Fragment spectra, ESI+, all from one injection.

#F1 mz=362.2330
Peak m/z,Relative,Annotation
191.0706,12,
217.0857,18,C13H13O3+
223.0956,21,C12H15O4+
249.1104,100,C14H17O4+
250.1138,11,
285.1837,17,C19H25O2+ (C2H7NO2 lost)
313.1797,41,
327.1946,16,C21H27O3+ (H2O + NH3 lost)
345.2055,97,C21H29O4+ (NH3 lost)
346.2055,17,
Result: C21H32NO4+; most likely C21H28O4 as [M+NH4]+. No structure assigned. Retention 456 s.

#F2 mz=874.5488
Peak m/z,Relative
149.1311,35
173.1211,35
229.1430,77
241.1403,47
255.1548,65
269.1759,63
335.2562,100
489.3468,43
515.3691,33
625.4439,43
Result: By mass alone: 149.1311 C11H17+. No formula scored well. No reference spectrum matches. Retention 456 s.

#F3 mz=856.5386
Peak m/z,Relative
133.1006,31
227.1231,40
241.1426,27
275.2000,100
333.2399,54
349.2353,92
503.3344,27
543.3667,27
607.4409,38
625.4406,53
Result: No formula scored well. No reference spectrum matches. Retention 457 s.

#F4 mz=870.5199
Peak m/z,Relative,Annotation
91.0561,43,
219.1763,100,
229.1421,44,C12H21O4+
241.1505,42,
273.1844,59,C18H25O2+
275.1989,98,C18H27O2+
349.2392,64,C24H31NO+•
381.2399,61,C25H33O3+
543.3657,51,C33H51O6+
639.4097,43,C35H59O10+
Result: Ion formula probably C45H76NO15+. Retention 458 s.

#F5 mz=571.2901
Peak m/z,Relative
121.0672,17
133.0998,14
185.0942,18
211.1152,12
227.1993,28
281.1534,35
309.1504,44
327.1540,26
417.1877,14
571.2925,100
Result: No formula scored well. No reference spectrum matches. Retention 458 s.

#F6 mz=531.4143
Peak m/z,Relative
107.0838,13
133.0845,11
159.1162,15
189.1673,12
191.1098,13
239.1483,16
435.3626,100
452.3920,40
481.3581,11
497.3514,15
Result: Ion formula C32H55N2O4+; adduct and structure open. Another ion of the same compound would help confirm this. Retention 459 s.

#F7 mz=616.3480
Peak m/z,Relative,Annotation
225.1259,11,C16H17O+
249.1632,10,C19H21+
267.1743,28,
277.1570,12,C20H21O+
285.1851,10,
295.1681,46,C20H23O2+
296.1700,10,
313.1795,100,C20H25O3+
314.1829,12,
327.1595,10,C23H21NO+•
Result: C34H50NO9+; most likely C34H46O9 as [M+NH4]+. No structure assigned. Likely class: Prenol lipids. Retention 460 s.

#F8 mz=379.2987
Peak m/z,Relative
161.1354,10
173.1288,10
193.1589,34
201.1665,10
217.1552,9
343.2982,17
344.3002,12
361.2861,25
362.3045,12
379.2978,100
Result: Ion formula C27H39O+; adduct and structure open. Another ion of the same compound would help confirm this. Retention 461 s.

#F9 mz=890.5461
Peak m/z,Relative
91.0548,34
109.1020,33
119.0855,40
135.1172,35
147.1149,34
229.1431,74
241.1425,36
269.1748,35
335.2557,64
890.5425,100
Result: By mass alone: 119.0855 C9H11+. No formula scored well. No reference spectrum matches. Retention 462 s.

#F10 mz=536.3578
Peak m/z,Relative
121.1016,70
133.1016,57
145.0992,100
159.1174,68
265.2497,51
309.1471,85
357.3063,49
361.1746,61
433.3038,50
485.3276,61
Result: Ion formula probably C30H50NO7+. Retention 462 s.

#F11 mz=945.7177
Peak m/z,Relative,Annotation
187.1478,8,C14H19+
205.1583,7,C14H21O+
361.2836,7,
379.2937,9,
397.3104,16,
437.3444,14,C23H49O7+
439.3561,7,C30H47O2+
455.3503,100,C30H47O3+
456.3552,16,
473.3496,6,
Result: Ion formula probably C60H97O8+. Retention 462 s.

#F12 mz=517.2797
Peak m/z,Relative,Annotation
161.0583,36,C10H9O2+
163.0747,32,C10H11O2+
171.0800,48,C12H11O+
173.0582,100,C11H9O2+
199.0733,57,C13H11O2+
223.1119,38,
241.1219,68,C16H17O2+
269.1118,34,
345.1693,86,C20H25O5+
415.2090,31,C24H31O6+
Result: Ion formula probably C29H41O8+. Retention 465 s.

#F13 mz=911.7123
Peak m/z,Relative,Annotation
109.1003,25,C8H13+
191.1433,12,
379.3036,14,C20H43O6+
397.3058,13,
421.3448,100,C30H45O+
422.3513,21,C30H46O+•
439.3554,100,C30H47O2+
440.3549,28,
455.3510,70,C30H47O3+
456.3514,14,
Result: Ion formula probably C60H95O6+. Retention 465 s.

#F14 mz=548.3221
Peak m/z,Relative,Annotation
267.1739,12,C19H23O+
277.1578,37,C20H21O+
295.1686,100,C20H23O2+
296.1724,12,
313.1783,16,C20H25O3+
337.1790,47,
355.1891,14,C22H27O4+
365.2097,22,
383.2200,26,C24H31O4+
443.2421,50,C26H35O6+
Result: Ion formula probably C30H46NO8+. This scan alone may not settle the call. Retention 466 s.

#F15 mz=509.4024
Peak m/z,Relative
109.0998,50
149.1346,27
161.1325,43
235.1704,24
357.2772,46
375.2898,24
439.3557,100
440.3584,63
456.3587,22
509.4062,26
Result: Ion formula probably C30H54NO5+. The selected precursor is its M+1 isotope peak. Retention 466 s.

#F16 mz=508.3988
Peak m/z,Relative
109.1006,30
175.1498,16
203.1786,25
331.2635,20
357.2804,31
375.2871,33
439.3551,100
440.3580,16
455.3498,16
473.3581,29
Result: Ion formula probably C30H54NO5+. Retention 468 s.

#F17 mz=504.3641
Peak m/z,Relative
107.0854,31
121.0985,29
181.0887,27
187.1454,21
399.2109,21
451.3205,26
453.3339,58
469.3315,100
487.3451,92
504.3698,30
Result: By mass alone: 107.0854 C8H11+. No formula scored well. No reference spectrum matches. Retention 471 s.

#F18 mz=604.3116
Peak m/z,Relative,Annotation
203.0721,46,C15H9N+•
253.1213,100,C17H17O2+
261.1263,35,C19H17O+
267.1392,49,
279.1367,49,C19H19O2+
297.1482,41,C19H21O3+
307.1312,50,C20H19O3+
325.1443,60,C23H19NO+•
343.1505,38,C20H23O5+
587.2786,23,
Result: Ion formula probably C32H46NO10+. Retention 473 s.

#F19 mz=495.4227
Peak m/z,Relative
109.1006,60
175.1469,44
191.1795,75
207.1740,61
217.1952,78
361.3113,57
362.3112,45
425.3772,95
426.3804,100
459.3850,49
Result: Ion formula C30H56NO4+; adduct and structure open. The selected precursor is its M+1 isotope peak. Retention 474 s.

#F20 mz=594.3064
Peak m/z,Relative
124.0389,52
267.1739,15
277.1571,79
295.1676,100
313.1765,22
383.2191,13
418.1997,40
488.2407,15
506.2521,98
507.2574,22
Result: By mass alone: 124.0389 C6H6NO2+. Candidate ion formulas, none certain: C29H49NNaO8S+, score 0.20. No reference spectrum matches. Retention 475 s.

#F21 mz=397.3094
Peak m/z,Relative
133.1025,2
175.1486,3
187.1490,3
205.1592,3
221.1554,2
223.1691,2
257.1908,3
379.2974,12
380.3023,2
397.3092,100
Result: Ion formula probably C27H41O2+. This scan alone may not settle the call. Retention 478 s.

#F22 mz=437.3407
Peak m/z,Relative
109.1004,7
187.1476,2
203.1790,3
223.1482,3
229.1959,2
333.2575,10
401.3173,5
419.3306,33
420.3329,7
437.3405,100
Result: Ion formula probably C30H45O2+. This scan alone may not settle the call. Retention 478 s.

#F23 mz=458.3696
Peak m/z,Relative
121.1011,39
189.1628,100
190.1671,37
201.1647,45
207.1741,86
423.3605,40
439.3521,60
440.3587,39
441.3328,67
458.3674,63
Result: Ion formula C30H49O3+; adduct and structure open. The selected precursor is its M+1 isotope peak. Retention 480 s.

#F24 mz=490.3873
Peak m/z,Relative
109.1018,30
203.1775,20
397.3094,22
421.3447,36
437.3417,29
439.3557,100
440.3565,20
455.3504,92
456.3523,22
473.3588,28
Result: C30H52NO4+; most likely C30H48O4 as [M+NH4]+. No structure assigned. Retention 483 s.

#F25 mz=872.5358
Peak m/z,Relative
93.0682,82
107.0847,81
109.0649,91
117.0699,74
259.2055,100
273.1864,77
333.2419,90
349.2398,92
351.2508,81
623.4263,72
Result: Ion formula probably C45H78NO15+. Retention 483 s.

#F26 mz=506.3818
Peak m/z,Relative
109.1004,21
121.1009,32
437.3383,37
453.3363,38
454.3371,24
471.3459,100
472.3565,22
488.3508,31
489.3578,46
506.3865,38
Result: Ion formula C30H52NO5+; adduct and structure open. This scan alone may not settle the call. Retention 484 s.

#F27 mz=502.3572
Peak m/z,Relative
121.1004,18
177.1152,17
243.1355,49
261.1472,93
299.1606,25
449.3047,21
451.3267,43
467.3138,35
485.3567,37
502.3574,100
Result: No formula scored well. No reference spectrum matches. Retention 486 s.

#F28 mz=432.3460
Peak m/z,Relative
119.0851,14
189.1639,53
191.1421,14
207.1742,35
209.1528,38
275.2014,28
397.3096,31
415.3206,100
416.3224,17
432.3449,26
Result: C27H46NO3+; most likely C27H42O3 as [M+NH4]+. No structure assigned. Retention 488 s.

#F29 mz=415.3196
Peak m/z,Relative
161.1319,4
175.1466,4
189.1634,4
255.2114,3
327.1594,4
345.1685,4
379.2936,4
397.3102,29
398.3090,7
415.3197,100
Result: Ion formula C27H43O3+; adduct and structure open. Retention 488 s.

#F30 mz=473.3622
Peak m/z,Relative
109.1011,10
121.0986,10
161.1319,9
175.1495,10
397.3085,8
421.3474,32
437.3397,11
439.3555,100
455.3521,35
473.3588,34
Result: Ion formula C30H49O4+; adduct and structure open. This scan alone may not settle the call. Retention 490 s.

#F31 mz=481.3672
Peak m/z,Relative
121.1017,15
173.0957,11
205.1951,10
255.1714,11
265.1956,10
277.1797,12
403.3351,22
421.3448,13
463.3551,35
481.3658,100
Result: Ion formula probably C32H49O3+. May be an in-source fragment. Retention 491 s.

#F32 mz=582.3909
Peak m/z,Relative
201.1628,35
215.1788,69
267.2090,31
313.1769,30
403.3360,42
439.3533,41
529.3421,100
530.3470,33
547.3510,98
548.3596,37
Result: Mass differences fit H2O + NH3 to 547.3510. No formula scored well. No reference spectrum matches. Retention 492 s.

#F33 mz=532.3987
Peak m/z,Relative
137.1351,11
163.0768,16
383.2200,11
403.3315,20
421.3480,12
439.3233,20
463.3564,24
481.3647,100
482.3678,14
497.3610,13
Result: Ion formula probably C32H54NO5+. This scan alone may not settle the call. Retention 493 s.

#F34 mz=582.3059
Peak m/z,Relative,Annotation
267.1724,23,C19H23O+
277.1584,56,C20H21O+
295.1685,100,C20H23O2+
296.1715,14,
313.1785,57,C20H25O3+
365.2093,23,C24H29O3+
383.2211,73,C24H31O4+
399.1929,43,
505.2561,12,C31H37O6+ (C2H7NO2 lost)
529.3435,12,
Result: C33H44NO8+; most likely C33H40O8 as [M+NH4]+. No structure assigned. Likely class: Prenol lipids. This scan alone may not settle the call. Retention 495 s.

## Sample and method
Organism: Euphorbia amygdaloides
Mass spectrometer: Maxis II q-TOF
Preparation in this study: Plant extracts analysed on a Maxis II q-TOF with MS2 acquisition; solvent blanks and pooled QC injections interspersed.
Data set: Various plant parts
Keywords: Euphorbia, LC-MS
